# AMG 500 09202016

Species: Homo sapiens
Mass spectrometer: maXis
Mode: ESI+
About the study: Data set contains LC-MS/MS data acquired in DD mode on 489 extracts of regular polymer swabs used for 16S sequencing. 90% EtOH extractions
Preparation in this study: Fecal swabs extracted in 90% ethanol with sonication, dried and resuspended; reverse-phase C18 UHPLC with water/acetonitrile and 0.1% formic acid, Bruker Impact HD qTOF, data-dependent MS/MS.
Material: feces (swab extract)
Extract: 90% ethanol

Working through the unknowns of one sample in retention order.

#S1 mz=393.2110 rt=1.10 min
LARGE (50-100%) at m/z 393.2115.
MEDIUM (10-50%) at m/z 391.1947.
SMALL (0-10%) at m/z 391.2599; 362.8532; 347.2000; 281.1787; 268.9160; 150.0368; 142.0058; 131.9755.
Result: Best ion formula, uncertain: C16H34NaO9+. This ion alone may not settle the call.

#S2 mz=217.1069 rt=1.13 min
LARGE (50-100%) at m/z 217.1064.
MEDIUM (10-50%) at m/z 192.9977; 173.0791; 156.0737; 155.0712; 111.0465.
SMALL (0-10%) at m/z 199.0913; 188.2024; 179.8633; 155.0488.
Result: Best ion formula, uncertain: C9H14N4NaO+. A better scan would help confirm this.

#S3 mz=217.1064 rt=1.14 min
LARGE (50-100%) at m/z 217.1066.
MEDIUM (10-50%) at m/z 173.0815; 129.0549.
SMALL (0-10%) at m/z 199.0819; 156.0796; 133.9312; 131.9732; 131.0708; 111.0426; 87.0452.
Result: Best ion formula, uncertain: C9H14N4NaO+. A better scan would help confirm this.

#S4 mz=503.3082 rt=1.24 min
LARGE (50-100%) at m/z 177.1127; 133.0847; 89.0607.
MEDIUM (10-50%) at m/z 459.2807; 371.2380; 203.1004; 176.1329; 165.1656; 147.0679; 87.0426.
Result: The ion is C22H47O12+.

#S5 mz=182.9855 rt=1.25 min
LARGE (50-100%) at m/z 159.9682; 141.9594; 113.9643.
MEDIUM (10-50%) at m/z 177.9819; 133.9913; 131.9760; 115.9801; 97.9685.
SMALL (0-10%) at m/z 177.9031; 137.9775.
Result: Likely inorganic or metal-containing ion.

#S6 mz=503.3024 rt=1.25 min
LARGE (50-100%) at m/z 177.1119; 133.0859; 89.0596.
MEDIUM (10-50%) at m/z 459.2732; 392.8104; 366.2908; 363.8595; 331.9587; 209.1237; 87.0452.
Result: Low-mass fragments fit 133.0859 C6H13O3+, 89.0596 C4H9O2+. Possible markers: 133.0859 (polyethylene glycol unit), 89.0596 (polyethylene glycol unit).

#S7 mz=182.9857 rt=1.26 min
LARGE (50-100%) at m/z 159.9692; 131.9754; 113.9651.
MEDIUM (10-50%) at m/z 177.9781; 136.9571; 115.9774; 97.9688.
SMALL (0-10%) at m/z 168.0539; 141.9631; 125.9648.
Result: Likely inorganic or metal-containing ion.

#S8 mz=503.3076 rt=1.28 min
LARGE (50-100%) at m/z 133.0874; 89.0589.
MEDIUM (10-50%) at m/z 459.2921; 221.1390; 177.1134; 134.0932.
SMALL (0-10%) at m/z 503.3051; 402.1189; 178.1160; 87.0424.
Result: The ion is C22H47O12+. A better scan would help confirm this.

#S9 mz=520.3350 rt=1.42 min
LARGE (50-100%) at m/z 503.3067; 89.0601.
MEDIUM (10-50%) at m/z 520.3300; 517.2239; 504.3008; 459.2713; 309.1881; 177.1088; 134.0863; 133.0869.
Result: Best ion formula, uncertain: C22H50NO12+. Much of the strong signal is not assigned to this ion.

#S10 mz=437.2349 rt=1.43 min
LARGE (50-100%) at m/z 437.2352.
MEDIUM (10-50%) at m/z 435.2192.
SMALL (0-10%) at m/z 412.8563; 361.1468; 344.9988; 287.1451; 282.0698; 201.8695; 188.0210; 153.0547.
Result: Best ion formula, uncertain: C18H38NaO10+. This ion alone may not settle the call.

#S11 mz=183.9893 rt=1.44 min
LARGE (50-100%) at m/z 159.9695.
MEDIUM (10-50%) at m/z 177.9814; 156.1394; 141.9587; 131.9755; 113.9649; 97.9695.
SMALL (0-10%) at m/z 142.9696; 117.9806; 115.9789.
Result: Likely inorganic or metal-containing ion.

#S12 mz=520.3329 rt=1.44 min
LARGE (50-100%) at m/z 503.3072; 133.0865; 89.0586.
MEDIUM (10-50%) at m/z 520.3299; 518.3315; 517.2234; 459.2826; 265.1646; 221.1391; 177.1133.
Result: Likely undecaethylene glycol, OCCOCCOCCOCCOCCOCCOCCOCCOCCOCCOCCO (C22H46O12, [M+NH4]+).
Possible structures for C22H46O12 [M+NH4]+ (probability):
- undecaethylene glycol, OCCOCCOCCOCCOCCOCCOCCOCCOCCOCCOCCO, p=0.85
- none of these, p=0.15
Peaks:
- 89.0586: C4H9O2+ (piece *CCOCCO)
- 133.0865: C6H13O3+ (piece *CCOCCOCCO)
- 221.1391: C10H21O5+ (piece *CCOCCOCCOCCOCCO)
- 265.1646: C12H25O6+ (piece *CCOCCOCCOCCOCCOCCO)
- 503.3072: C22H47O12+
- 520.3299: C22H50NO12+ precursor

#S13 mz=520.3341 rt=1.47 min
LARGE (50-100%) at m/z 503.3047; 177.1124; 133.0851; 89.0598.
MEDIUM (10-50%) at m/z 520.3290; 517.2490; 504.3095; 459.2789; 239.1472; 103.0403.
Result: Likely undecaethylene glycol, OCCOCCOCCOCCOCCOCCOCCOCCOCCOCCOCCO (C22H46O12, [M+NH4]+). Likely class: Organooxygen compounds.
Possible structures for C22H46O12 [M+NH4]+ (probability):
- undecaethylene glycol, OCCOCCOCCOCCOCCOCCOCCOCCOCCOCCOCCO, p=0.85
- none of these, p=0.15
Peaks:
- 89.0598: C4H9O2+ (piece *CCOCCO)
- 133.0851: C6H13O3+ (piece *CCOCCOCCO)
- 177.1124: C8H17O4+ (piece *CCOCCOCCOCCO)
- 239.1472: C10H23O6+ (piece *OCCOCCOCCOCCOCCO)
- 459.2789: C20H43O11+ (piece *OCCOCCOCCOCCOCCOCCOCCOCCOCCOCCO)
- 503.3047: C22H47O12+
- 520.3290: C22H50NO12+ precursor

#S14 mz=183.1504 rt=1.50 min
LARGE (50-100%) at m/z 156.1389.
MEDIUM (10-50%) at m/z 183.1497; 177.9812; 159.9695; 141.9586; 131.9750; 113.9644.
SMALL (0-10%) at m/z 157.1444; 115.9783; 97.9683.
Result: C10H19N2O+; most likely C10H18N2O as [M+H]+. No structure assigned. Much of the strong signal is not assigned to this ion.

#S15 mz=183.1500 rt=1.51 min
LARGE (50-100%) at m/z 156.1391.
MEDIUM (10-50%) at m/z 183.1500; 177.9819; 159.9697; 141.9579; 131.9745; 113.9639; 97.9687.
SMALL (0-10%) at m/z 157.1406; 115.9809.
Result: C10H19N2O+; most likely C10H18N2O as [M+H]+. No structure assigned.

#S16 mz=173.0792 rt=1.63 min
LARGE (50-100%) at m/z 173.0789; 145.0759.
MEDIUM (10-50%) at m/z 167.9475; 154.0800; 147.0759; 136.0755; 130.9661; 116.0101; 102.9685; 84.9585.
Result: Unknown.

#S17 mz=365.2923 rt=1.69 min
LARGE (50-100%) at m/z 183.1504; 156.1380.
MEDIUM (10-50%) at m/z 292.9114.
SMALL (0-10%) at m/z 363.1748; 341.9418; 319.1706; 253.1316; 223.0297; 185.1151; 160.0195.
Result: The ion is C20H37N4O2+. A better scan would help confirm this.

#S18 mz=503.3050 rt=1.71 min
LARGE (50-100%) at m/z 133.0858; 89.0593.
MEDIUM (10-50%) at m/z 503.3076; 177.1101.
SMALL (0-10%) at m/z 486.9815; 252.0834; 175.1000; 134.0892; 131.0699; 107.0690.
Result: Likely undecaethylene glycol, OCCOCCOCCOCCOCCOCCOCCOCCOCCOCCOCCO (C22H46O12, [M+H]+). A better scan would help confirm this.
Possible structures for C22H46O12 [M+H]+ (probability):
- undecaethylene glycol, OCCOCCOCCOCCOCCOCCOCCOCCOCCOCCOCCO, p=0.77
- none of these, p=0.23
Peaks:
- 89.0593: C4H9O2+ (piece *CCOCCO)
- 131.0699: C6H11O3+
- 133.0858: C6H13O3+ (piece *CCOCCOCCO)
- 503.3076: C22H47O12+ precursor

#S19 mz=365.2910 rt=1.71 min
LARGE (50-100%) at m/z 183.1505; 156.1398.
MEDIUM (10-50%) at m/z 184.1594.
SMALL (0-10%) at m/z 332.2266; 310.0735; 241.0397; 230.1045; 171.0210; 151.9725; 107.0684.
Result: Best ion formula, uncertain: C20H37N4O2+. This ion alone may not settle the call.

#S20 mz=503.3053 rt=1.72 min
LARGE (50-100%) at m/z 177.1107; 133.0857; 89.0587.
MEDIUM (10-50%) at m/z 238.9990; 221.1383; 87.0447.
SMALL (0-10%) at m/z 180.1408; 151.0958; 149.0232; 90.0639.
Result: Likely undecaethylene glycol, OCCOCCOCCOCCOCCOCCOCCOCCOCCOCCOCCO (C22H46O12, [M+H]+). A better scan would help confirm this.
Possible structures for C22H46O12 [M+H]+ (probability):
- undecaethylene glycol, OCCOCCOCCOCCOCCOCCOCCOCCOCCOCCOCCO, p=0.75
- none of these, p=0.25
Peaks:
- 87.0447: C4H7O2+
- 89.0587: C4H9O2+ (piece *CCOCCO)
- 133.0857: C6H13O3+ (piece *CCOCCOCCO)
- 149.0232: C8H5O3+
- 151.0958: C6H15O4+ (piece *OCCOCCOCCO)
- 221.1383: C10H21O5+ (piece *CCOCCOCCOCCOCCO)

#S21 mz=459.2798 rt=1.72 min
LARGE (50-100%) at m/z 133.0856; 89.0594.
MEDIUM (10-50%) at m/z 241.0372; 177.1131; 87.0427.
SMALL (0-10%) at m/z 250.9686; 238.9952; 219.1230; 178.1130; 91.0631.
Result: Likely decaethylene glycol, OCCOCCOCCOCCOCCOCCOCCOCCOCCOCCO (C20H42O11, [M+H]+). A better scan would help confirm this.
Possible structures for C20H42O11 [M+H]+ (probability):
- decaethylene glycol, OCCOCCOCCOCCOCCOCCOCCOCCOCCOCCO, p=0.76
- none of these, p=0.24
Peaks:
- 89.0594: C4H9O2+ (piece *CCOCCO)
- 133.0856: C6H13O3+ (piece *CCOCCOCCO)
- 219.1230: C10H19O5+

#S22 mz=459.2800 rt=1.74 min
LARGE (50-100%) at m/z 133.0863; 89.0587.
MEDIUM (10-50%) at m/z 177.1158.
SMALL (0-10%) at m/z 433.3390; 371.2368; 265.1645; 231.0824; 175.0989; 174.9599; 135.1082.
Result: Likely decaethylene glycol, OCCOCCOCCOCCOCCOCCOCCOCCOCCOCCO (C20H42O11, [M+H]+). Likely class: Organooxygen compounds.
Possible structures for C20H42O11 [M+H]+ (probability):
- decaethylene glycol, OCCOCCOCCOCCOCCOCCOCCOCCOCCOCCO, p=0.82
- none of these, p=0.18
Peaks:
- 89.0587: C4H9O2+ (piece *CCOCCO)
- 133.0863: C6H13O3+ (piece *CCOCCOCCO)
- 265.1645: C12H25O6+ (piece *CCOCCOCCOCCOCCOCCO)

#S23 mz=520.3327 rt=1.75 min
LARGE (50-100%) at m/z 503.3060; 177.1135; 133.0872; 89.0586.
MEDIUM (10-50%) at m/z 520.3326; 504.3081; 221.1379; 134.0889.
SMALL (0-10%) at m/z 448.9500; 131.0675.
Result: The ion is C22H50NO12+. A better scan would help confirm this.
Peaks:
- 89.0586: C4H9O2+
- 221.1379: C10H21O5+
- 503.3060: C22H47O12+
- 520.3326: C22H50NO12+ precursor

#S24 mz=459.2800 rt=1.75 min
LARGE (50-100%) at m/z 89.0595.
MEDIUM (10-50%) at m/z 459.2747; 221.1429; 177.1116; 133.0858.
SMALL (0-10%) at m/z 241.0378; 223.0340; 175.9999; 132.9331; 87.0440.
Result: Likely decaethylene glycol, OCCOCCOCCOCCOCCOCCOCCOCCOCCOCCO (C20H42O11, [M+H]+). Likely class: Organooxygen compounds. A better scan would help confirm this.
Possible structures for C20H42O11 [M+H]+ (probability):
- decaethylene glycol, OCCOCCOCCOCCOCCOCCOCCOCCOCCOCCO, p=0.79
- none of these, p=0.21
Peaks:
- 87.0440: C4H7O2+
- 89.0595: C4H9O2+ (piece *CCOCCO)
- 133.0858: C6H13O3+ (piece *CCOCCOCCO)
- 177.1116: C8H17O4+ (piece *CCOCCOCCOCCO)
- 459.2747: C20H43O11+ precursor

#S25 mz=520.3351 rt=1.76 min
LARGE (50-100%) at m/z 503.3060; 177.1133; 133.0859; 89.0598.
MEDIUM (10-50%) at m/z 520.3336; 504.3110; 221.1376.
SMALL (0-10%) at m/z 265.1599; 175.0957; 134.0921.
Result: Likely undecaethylene glycol, OCCOCCOCCOCCOCCOCCOCCOCCOCCOCCOCCO (C22H46O12, [M+NH4]+).
Possible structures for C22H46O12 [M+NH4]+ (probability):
- undecaethylene glycol, OCCOCCOCCOCCOCCOCCOCCOCCOCCOCCOCCO, p=0.84
- none of these, p=0.16
Peaks:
- 89.0598: C4H9O2+ (piece *CCOCCO)
- 133.0859: C6H13O3+ (piece *CCOCCOCCO)
- 175.0957: C8H15O4+
- 221.1376: C10H21O5+ (piece *CCOCCOCCOCCOCCO)
- 265.1599: C19H21O+
- 503.3060: C22H47O12+
- 520.3336: C22H50NO12+ precursor

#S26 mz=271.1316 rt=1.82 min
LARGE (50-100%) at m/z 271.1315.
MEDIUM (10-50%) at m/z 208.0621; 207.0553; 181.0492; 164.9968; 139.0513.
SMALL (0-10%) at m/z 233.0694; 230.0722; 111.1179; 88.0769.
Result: Best ion formula, uncertain: C15H20NaO3+. A better scan would help confirm this.

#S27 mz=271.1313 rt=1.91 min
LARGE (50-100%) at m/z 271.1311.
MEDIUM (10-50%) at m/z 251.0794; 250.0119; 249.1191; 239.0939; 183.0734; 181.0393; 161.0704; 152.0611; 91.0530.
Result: Best ion formula, uncertain: C15H20NaO3+. A better scan would help confirm this. Much of the strong signal is not assigned to this ion.

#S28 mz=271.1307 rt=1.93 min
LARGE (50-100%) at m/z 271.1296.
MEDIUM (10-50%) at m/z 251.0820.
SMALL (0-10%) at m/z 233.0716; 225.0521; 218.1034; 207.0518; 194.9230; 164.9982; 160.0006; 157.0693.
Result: Best ion formula, uncertain: C15H20NaO3+. A better scan would help confirm this.

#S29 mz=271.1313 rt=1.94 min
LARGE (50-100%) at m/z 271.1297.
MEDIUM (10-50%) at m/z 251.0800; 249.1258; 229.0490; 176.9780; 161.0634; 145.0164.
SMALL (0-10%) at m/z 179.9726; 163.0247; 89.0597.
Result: Best ion formula, uncertain: C15H20NaO3+. A better scan would help confirm this. Much of the strong signal is not assigned to this ion.

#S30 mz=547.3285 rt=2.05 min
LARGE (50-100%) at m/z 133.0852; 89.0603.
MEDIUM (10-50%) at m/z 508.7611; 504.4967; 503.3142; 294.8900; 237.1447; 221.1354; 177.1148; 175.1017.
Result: Low-mass fragments fit 89.0603 C4H9O2+. Possible markers: 89.0603 (polyethylene glycol unit).

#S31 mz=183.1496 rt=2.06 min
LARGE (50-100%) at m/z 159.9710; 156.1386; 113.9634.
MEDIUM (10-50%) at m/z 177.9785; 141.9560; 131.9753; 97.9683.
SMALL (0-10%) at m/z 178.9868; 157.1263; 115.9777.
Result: C10H19N2O+; most likely C10H18N2O as [M+H]+. No structure assigned. Much of the strong signal is not assigned to this ion.

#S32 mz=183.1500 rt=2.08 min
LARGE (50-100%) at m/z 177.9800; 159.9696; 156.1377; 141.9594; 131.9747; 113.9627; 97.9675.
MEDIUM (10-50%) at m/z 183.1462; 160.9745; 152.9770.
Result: C10H19N2O+; most likely C10H18N2O as [M+H]+. No structure assigned. Much of the strong signal is not assigned to this ion.

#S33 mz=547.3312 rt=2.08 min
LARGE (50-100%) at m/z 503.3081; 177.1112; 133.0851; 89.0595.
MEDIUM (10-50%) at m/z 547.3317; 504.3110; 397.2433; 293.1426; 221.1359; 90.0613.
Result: Likely dodecaethylene glycol, OCCOCCOCCOCCOCCOCCOCCOCCOCCOCCOCCOCCO (C24H50O13, [M+H]+).
Possible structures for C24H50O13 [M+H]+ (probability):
- dodecaethylene glycol, OCCOCCOCCOCCOCCOCCOCCOCCOCCOCCOCCOCCO, p=0.82
- none of these, p=0.18
Peaks:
- 89.0595: C4H9O2+ (piece *CCOCCO)
- 133.0851: C6H13O3+ (piece *CCOCCOCCO)
- 177.1112: C8H17O4+ (piece *CCOCCOCCOCCO)
- 397.2433: C18H37O9+ (piece *CCOCCOCCOCCOCCOCCOCCOCCOCCO)
- 503.3081: C22H47O12+
- 547.3317: C24H51O13+ precursor

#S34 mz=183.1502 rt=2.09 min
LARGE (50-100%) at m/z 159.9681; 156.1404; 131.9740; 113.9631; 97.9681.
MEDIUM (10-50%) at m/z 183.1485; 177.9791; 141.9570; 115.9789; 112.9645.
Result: The ion is C10H19N2O+. A better scan would help confirm this. Much of the strong signal is not assigned to this ion.
